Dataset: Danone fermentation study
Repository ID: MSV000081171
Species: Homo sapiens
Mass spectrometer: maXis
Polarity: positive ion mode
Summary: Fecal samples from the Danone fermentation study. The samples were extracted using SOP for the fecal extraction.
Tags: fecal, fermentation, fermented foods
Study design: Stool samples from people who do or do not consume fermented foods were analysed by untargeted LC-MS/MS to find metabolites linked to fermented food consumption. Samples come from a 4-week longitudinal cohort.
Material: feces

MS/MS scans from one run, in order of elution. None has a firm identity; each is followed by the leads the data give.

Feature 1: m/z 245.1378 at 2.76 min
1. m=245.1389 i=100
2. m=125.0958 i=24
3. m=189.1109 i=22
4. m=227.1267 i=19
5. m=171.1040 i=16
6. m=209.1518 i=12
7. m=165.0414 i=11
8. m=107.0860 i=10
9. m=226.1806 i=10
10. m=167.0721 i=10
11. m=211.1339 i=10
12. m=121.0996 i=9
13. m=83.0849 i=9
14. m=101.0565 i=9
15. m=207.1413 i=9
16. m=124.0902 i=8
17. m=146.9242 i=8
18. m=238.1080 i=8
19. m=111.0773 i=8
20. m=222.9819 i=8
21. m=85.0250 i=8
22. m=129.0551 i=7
Mass differences fit H2O to 227.1267, C6H10O5 to 83.0849. Fragments with one fitting formula: 125.0958 C8H13O+, 83.0849 C6H11+.

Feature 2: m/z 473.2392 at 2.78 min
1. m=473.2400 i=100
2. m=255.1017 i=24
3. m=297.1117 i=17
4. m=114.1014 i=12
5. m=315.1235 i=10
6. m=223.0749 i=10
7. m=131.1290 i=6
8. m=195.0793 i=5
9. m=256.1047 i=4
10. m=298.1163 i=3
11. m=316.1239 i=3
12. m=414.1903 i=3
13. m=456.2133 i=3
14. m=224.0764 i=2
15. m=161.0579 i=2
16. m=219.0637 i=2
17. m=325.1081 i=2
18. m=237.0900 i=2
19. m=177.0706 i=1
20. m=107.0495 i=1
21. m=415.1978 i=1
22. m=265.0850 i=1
Tentative formulas, best first: C24H33N4O6+ (score 0.70, explains 84%). The first would be C24H32N4O6 as [M+H]+. Under C24H33N4O6+: peaks explained: 414.1903 C23H28NO6+, 297.1117 C18H17O4+, 265.0850 C17H13O3+, 237.0900 C16H13O2+, 223.0749 C15H11O2+, 219.0637 C12H11O4+, 195.0793 C14H11O+, 161.0579 C10H9O2+, 131.1290 C5H15N4+, 114.1014 C5H12N3+, 107.0495 C7H7O+.

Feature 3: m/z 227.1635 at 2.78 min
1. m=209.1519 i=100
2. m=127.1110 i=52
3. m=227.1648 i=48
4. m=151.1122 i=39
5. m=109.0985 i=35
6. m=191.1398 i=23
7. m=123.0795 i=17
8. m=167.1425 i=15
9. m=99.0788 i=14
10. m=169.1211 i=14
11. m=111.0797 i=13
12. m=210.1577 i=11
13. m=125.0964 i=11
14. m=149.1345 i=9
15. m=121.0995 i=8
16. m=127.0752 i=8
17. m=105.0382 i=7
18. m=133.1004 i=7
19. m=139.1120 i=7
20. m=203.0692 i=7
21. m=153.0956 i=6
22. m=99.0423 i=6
Likely formula C13H22O3 ([M+H]+, ion C13H23O3+). This scan alone may not settle the call.
Assigned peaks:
111.0797 C7H11O+
121.0995 C9H13+
123.0795 C8H11O+
127.0752 C7H11O2+
127.1110 C8H15O+
133.1004 C10H13+
167.1425 C11H19O+
169.1211 C10H17O2+
209.1519 C13H21O2+
227.1648 C13H23O3+ (precursor)

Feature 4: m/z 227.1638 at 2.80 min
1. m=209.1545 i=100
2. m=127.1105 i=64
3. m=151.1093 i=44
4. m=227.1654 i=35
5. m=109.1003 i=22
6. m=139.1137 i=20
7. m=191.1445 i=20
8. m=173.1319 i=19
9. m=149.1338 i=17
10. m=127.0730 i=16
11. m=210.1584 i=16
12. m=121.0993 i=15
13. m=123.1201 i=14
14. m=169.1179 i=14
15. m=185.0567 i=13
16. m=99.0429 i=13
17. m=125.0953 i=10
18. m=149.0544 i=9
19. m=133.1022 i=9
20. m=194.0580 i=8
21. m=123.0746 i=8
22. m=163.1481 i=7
Likely formula C13H22O3 ([M+H]+, ion C13H23O3+).

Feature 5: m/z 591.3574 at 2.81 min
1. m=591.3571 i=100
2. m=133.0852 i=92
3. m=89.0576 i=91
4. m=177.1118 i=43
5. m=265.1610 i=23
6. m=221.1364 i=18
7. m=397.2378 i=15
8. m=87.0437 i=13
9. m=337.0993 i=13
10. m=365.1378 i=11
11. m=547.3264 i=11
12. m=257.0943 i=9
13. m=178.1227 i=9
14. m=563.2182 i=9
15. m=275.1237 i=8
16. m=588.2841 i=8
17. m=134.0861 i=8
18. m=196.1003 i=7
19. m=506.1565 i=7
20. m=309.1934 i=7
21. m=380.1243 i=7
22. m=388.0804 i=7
[M+H]+ of C26H54O14, probably HO-PEG13-OH, OCCOCCOCCOCCOCCOCCOCCOCCOCCOCCOCCOCCOCCO. Class: Organooxygen compounds.
Chance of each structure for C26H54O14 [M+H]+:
HO-PEG13-OH, OCCOCCOCCOCCOCCOCCOCCOCCOCCOCCOCCOCCOCCO (0.85)
other (0.15)
Assigned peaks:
87.0437 C4H7O2+
133.0852 C6H13O3+ (piece *CCOCCOCCO)
177.1118 C8H17O4+ (piece *CCOCCOCCOCCO)
221.1364 C10H21O5+ (piece *CCOCCOCCOCCOCCO)
257.0943 C19H13O+
591.3571 C26H55O14+ (precursor)

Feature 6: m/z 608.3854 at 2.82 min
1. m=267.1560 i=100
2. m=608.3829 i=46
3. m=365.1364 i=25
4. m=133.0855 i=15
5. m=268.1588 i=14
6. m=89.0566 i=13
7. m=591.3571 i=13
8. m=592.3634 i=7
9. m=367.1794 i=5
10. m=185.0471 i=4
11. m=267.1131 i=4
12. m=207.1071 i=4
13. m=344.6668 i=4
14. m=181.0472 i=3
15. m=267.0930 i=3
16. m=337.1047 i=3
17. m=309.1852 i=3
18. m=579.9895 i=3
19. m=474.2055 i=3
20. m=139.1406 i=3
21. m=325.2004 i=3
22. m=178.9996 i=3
The ion is C26H58NO14+. This scan alone may not settle the call. Much of the strong signal is not assigned to this ion.

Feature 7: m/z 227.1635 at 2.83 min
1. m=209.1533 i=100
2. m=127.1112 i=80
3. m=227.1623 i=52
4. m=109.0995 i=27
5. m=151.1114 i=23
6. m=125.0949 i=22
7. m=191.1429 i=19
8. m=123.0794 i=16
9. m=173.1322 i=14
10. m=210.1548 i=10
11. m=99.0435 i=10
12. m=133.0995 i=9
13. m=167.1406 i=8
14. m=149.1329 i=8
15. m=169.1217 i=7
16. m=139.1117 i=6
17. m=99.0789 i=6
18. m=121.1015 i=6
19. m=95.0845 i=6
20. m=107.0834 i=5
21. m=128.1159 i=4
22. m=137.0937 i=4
Likely formula C13H22O3 ([M+H]+, ion C13H23O3+).
Chance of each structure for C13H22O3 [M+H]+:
6,6-dimethyl-2,5,10-undecanetrione, CC(=O)CCCC(C)(C)C(=O)CCC(C)=O (0.19)
other (0.81)
Assigned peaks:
95.0845 C7H11+
99.0435 C5H7O2+
99.0789 C6H11O+
123.0794 C8H11O+
125.0949 C8H13O+
127.1112 C8H15O+
133.0995 C10H13+
139.1117 C9H15O+
151.1114 C10H15O+
169.1217 C10H17O2+
173.1322 C13H17+
191.1429 C13H19O+
209.1533 C13H21O2+
227.1623 C13H23O3+ (precursor)

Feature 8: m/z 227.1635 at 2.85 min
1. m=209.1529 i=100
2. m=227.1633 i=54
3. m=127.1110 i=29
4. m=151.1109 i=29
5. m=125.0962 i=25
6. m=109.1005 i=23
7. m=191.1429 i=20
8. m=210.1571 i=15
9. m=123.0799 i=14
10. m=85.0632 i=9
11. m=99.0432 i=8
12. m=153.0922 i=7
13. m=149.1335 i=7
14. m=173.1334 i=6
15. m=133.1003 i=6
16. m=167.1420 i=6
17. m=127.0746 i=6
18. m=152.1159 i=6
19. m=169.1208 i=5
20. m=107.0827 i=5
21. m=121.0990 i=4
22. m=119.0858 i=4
Likely formula C13H22O3 ([M+H]+, ion C13H23O3+).
Chance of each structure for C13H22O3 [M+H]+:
6,6-dimethyl-2,5,10-undecanetrione, CC(=O)CCCC(C)(C)C(=O)CCC(C)=O (0.19)
other (0.81)
Assigned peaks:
99.0432 C5H7O2+
109.1005 C8H13+
119.0858 C9H11+
123.0799 C8H11O+
125.0962 C8H13O+
127.0746 C7H11O2+
127.1110 C8H15O+
133.1003 C10H13+
151.1109 C10H15O+
167.1420 C11H19O+
169.1208 C10H17O2+
191.1429 C13H19O+
209.1529 C13H21O2+
227.1633 C13H23O3+ (precursor)

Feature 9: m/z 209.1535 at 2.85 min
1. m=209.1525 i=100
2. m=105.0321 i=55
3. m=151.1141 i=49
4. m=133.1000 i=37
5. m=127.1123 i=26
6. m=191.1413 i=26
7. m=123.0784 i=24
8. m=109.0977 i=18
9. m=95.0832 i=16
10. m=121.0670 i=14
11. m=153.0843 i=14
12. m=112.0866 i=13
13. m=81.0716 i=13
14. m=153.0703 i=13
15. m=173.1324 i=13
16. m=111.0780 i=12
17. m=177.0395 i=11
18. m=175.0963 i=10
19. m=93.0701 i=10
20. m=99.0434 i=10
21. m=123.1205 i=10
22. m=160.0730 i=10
The ion is C13H21O2+.

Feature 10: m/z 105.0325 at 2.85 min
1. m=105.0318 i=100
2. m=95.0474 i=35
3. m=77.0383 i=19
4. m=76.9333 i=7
Best ion formula, uncertain: C7H5O+.

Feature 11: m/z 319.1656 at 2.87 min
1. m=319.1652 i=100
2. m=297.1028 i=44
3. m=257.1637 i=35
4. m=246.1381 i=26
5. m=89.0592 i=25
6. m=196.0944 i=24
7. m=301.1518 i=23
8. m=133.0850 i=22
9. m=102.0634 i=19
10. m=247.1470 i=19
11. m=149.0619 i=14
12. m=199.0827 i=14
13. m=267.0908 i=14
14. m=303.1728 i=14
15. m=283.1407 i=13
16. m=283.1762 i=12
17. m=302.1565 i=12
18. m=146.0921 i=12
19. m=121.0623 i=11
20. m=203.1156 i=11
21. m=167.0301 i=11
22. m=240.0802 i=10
Best ion formula, uncertain: C17H23N2O4+. This scan alone may not settle the call.

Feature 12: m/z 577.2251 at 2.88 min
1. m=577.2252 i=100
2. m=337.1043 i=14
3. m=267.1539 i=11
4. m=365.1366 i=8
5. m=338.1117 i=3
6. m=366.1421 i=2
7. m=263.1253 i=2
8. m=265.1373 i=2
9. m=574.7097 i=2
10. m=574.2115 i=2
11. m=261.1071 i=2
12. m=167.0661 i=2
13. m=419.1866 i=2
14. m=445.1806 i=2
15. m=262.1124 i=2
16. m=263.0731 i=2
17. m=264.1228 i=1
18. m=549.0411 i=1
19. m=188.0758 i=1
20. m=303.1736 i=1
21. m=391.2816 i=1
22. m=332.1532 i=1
Best ion formula, uncertain: C27H38NaO12+. This scan alone may not settle the call.

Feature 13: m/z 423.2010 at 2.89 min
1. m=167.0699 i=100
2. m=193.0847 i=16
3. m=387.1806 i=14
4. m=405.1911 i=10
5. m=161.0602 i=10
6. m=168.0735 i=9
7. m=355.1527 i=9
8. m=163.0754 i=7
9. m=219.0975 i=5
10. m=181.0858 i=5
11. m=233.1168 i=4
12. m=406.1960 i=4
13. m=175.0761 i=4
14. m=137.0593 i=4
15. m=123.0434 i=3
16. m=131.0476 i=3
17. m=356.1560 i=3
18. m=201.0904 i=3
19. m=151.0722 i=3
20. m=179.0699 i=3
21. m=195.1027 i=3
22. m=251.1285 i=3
Tentatively 5,5'-Dimethoxysecoisolariciresinol, COc1cc(CC(CO)C(CO)Cc2cc(OC)c(O)c(OC)c2)cc(OC)c1O (C22H30O8, [M+H]+). Class: Dibenzylbutane lignans.
Chance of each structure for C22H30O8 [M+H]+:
5,5'-Dimethoxysecoisolariciresinol, COc1cc(CC(CO)C(CO)Cc2cc(OC)c(O)c(OC)c2)cc(OC)c1O (0.58)
other (0.42)
Assigned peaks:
163.0754 C10H11O2+
167.0699 C9H11O3+
181.0858 C10H13O3+
193.0847 C11H13O3+
233.1168 C14H17O3+
355.1527 C21H23O5+

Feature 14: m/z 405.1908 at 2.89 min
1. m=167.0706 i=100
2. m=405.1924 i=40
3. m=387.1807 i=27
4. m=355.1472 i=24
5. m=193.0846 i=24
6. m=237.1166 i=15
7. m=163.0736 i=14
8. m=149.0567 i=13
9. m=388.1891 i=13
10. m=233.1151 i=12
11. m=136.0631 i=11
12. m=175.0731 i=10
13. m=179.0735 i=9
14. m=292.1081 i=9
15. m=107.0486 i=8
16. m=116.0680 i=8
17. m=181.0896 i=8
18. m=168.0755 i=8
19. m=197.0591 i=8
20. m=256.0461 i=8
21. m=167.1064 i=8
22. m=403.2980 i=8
Likely formula C22H28O7 ([M+H]+, ion C22H29O7+).

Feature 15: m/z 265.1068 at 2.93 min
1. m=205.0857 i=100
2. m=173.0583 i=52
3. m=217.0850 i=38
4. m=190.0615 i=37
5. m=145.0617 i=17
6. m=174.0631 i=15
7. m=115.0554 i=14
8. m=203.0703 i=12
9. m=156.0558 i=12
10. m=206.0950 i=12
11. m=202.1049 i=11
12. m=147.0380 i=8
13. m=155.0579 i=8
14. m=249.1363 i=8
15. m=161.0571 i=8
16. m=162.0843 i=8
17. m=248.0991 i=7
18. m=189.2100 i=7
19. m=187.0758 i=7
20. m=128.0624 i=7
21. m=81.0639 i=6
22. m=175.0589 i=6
The ion is C14H17O5+. This scan alone may not settle the call.
Assigned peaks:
156.0558 C11H8O+•
173.0583 C11H9O2+
175.0589 C7H11O5+
190.0615 C11H10O3+•
205.0857 C12H13O3+
217.0850 C13H13O3+

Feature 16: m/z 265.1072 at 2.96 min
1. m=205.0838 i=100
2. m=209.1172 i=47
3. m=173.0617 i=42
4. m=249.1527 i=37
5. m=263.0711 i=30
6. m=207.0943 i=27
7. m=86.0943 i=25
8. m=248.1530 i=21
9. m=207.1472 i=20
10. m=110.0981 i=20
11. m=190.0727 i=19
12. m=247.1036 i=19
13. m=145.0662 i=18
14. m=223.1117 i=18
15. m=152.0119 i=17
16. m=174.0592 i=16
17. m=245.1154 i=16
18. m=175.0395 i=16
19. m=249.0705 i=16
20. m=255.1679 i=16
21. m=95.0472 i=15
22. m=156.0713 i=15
Best ion formula, uncertain: C14H17O5+.

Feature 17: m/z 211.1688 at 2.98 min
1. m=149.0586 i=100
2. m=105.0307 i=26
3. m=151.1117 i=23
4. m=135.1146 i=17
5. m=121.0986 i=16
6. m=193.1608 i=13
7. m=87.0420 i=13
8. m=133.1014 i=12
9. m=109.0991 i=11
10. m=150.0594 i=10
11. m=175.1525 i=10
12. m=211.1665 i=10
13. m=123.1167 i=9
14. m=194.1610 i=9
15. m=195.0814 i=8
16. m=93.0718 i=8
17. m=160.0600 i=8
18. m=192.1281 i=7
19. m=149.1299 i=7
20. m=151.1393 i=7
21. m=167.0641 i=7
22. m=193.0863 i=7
Best ion formula, uncertain: C13H23O2+. Much of the strong signal is not assigned to this ion.

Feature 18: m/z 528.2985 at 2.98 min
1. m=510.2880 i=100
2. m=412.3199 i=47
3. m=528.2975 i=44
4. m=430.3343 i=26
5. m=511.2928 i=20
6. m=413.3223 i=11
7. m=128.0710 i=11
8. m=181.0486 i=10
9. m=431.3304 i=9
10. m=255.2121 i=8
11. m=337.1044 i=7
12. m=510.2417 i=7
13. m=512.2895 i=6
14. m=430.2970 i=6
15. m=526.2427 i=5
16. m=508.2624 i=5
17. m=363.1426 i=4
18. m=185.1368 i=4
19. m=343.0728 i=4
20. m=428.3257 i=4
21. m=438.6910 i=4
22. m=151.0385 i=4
The ion is C27H46NO7S+.

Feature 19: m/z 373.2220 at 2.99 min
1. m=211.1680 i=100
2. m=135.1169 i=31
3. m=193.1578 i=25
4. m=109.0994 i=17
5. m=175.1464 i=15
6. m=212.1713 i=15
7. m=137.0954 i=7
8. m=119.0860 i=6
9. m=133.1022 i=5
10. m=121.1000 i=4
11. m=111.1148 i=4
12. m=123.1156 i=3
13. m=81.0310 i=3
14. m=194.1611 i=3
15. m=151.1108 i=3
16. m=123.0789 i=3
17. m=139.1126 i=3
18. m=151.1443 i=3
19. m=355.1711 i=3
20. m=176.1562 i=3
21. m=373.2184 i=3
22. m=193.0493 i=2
Likely formula C19H32O7 ([M+H]+, ion C19H33O7+). This scan alone may not settle the call.
Assigned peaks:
135.1169 C10H15+
137.0954 C9H13O+
175.1464 C13H19+
193.1578 C13H21O+
211.1680 C13H23O2+
373.2184 C19H33O7+ (precursor)

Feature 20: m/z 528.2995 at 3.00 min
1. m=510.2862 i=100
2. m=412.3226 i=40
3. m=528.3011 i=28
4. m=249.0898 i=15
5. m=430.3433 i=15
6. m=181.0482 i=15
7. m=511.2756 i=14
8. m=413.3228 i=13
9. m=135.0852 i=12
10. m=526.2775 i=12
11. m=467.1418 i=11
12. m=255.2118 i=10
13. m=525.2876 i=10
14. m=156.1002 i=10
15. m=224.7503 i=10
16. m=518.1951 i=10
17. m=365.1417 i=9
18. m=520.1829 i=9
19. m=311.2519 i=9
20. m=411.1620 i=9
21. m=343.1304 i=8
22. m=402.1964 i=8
Best ion formula, uncertain: C27H46NO7S+.
Assigned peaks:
156.1002 C8H14NO2+
181.0482 C9H9O4+
249.0898 C17H13O2+
255.2118 C16H31S+
412.3226 C24H46NO2S+
413.3228 C24H45O5+
510.2862 C27H44NO6S+
528.3011 C27H46NO7S+ (precursor)

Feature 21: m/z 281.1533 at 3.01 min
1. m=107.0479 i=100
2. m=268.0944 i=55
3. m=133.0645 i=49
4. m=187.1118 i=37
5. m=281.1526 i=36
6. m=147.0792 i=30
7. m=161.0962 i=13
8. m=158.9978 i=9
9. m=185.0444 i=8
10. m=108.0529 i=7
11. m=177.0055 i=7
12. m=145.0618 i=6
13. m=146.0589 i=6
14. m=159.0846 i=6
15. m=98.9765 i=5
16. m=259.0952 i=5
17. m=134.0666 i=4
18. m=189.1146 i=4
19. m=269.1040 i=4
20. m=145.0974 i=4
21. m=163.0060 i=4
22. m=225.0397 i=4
Best ion formula, uncertain: C19H21O2+.
Chance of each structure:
4-[7-(4-hydroxyphenyl)hepta-1,6-dienyl]phenol, Oc1ccc(C=CCCCC=Cc2ccc(O)cc2)cc1 as [M+H]+ (0.19)
1,7-bis(4-hydroxyphenyl)-(6E)-6-hepten-3-ol, Oc1ccc(C=CCCC(O)CCc2ccc(O)cc2)cc1 as [M+H-H2O]+ (0.11)
other (0.70)
Assigned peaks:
107.0479 C7H7O+
133.0645 C9H9O+
147.0792 C10H11O+
281.1526 C19H21O2+ (precursor)

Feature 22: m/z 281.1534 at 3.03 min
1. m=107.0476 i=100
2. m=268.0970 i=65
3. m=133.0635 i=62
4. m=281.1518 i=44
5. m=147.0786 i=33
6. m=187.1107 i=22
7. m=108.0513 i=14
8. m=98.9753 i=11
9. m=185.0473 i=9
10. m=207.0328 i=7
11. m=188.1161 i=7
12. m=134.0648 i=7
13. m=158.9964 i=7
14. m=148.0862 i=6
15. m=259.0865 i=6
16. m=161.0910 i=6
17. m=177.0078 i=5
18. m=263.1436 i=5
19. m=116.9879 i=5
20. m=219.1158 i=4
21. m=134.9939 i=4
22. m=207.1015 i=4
The ion is C19H21O2+. This scan alone may not settle the call.
Assigned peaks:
107.0476 C7H7O+
133.0635 C9H9O+
147.0786 C10H11O+
187.1107 C13H15O+
219.1158 C17H15+
281.1518 C19H21O2+ (precursor)
